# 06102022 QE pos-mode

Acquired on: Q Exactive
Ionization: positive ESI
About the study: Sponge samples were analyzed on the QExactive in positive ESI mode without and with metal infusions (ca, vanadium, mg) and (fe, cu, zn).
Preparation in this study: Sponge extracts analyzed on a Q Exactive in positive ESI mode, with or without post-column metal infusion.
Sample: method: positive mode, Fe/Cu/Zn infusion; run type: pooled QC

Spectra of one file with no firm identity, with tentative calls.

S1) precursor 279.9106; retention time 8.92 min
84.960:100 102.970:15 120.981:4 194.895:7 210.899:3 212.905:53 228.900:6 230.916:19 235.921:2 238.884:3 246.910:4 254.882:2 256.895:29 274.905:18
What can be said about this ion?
Likely inorganic or metal-containing ion. Confidence 0.80.

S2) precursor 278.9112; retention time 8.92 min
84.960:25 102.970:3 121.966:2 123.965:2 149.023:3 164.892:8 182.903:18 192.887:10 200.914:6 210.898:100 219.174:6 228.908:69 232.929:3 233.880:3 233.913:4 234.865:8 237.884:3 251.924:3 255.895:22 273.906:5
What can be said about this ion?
Likely inorganic or metal-containing ion. Confidence 0.80.

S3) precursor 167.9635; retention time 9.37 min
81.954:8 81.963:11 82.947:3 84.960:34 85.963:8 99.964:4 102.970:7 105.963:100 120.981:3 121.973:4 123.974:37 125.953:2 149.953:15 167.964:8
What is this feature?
Likely inorganic or metal-containing ion. Confidence 0.80.

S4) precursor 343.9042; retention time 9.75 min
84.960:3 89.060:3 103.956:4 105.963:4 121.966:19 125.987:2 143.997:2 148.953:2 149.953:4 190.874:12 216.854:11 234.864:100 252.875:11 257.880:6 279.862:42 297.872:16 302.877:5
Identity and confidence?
Likely inorganic or metal-containing ion. Confidence 0.80.

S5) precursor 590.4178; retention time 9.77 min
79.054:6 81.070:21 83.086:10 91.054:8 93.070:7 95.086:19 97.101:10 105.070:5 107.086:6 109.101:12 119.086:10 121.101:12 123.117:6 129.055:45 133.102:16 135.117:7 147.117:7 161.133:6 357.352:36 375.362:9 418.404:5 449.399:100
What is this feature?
Best ion formula, uncertain: C31H61NO7P+. Class: Glycerophospholipids. Confidence 0.90.
Annotated peaks: 79.054 C6H7+; 81.070 C6H9+; 83.086 C6H11+; 91.054 C7H7+; 93.070 C7H9+; 95.086 C7H11+; 97.101 C7H13+; 105.070 C8H9+; 107.086 C8H11+; 109.101 C8H13+; 119.086 C9H11+; 121.101 C9H13+; 123.117 C9H15+; 129.055 C6H9O3+; 133.102 C10H13+; 135.117 C10H15+; 147.117 C11H15+; 161.133 C12H17+; 357.352 C26H45+; 375.362 C26H47O+; 418.404 C28H52NO+; 449.399 C29H53O3+

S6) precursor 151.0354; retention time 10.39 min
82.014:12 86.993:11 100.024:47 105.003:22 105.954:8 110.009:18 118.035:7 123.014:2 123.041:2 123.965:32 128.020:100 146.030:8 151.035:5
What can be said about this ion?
Reads as magnesium adduct ion (MgC5H7N2O2+). Confidence 0.79.

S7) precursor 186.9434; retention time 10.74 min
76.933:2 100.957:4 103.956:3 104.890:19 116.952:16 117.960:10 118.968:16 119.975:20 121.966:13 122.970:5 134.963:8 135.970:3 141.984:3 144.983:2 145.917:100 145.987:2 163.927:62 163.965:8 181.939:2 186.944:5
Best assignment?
Likely inorganic or metal-containing ion. Confidence 0.65.

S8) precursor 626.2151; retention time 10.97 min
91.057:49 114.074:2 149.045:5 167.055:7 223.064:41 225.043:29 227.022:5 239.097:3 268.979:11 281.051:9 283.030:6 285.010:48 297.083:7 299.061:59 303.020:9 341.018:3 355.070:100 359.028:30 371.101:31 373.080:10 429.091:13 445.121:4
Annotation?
Likely siloxane background ion. Confidence 0.95.

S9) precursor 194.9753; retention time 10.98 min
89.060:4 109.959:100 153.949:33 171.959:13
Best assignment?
Likely inorganic or metal-containing ion. Confidence 0.80.

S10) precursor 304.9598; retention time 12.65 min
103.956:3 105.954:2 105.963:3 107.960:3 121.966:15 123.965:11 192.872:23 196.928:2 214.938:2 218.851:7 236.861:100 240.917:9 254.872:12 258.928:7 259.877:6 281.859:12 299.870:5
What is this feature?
Likely inorganic or metal-containing ion. Confidence 0.80.

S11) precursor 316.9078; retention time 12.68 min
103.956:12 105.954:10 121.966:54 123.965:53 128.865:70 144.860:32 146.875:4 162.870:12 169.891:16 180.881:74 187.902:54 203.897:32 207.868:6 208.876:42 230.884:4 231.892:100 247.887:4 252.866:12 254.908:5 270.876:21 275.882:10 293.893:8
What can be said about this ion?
Likely inorganic or metal-containing ion. Confidence 0.80.

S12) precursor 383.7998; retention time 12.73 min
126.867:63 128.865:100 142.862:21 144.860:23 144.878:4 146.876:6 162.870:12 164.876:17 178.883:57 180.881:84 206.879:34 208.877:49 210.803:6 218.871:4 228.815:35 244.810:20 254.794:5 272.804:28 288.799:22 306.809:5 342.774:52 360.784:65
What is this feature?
Likely inorganic or metal-containing ion. Confidence 0.65.

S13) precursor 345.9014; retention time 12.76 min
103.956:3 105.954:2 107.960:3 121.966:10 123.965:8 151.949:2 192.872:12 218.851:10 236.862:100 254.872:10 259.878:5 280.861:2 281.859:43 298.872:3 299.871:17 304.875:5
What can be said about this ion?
Likely inorganic or metal-containing ion. Confidence 0.80.

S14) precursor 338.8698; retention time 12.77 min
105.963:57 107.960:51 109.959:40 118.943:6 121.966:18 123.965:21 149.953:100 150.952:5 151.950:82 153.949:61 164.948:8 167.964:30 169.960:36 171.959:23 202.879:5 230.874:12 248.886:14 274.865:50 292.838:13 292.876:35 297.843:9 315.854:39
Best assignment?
Likely inorganic or metal-containing ion. Confidence 0.80.

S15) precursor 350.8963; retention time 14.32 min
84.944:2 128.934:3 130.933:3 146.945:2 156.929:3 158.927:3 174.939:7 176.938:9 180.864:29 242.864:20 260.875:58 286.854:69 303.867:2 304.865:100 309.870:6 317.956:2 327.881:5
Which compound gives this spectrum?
Likely inorganic or metal-containing ion. Confidence 0.80.

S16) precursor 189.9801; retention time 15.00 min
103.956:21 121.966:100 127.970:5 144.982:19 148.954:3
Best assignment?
Likely inorganic or metal-containing ion. Confidence 0.80.
